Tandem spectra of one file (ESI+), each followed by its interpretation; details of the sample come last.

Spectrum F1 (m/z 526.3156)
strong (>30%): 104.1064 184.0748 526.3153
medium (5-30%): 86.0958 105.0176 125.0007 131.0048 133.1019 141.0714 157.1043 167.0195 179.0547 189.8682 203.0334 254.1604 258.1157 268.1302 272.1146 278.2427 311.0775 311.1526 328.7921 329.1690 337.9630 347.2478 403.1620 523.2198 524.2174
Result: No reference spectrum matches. No formula scored well. Low-mass fragments fit 133.1019 C10H13+. It comes off at 349 s.

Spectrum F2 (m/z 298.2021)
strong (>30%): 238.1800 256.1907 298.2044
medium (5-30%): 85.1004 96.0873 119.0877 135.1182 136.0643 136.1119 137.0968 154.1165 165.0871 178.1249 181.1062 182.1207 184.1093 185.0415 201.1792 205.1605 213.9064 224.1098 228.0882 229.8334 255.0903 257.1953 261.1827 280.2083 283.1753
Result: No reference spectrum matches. No formula scored well. Precursor loses C2H2O to 256.1907, C2H4O2 to 238.1800. Low-mass fragments fit 137.0968 C9H13O+, 136.1119 C9H14N+. It comes off at 350 s.

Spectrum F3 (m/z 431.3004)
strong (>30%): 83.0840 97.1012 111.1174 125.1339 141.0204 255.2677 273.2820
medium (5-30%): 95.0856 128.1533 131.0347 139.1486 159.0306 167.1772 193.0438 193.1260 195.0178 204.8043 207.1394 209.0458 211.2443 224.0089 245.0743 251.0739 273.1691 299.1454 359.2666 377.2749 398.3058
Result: Best ion formula, uncertain: C23H43O7+. It comes off at 359 s.

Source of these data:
Source: Homo sapiens
Mass spectrometer: maXis 4G
Preparation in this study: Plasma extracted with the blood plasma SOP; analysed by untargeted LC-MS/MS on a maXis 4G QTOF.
Material: blood plasma
Clinical group: healthy
Project: Nobel twin study blood plasma
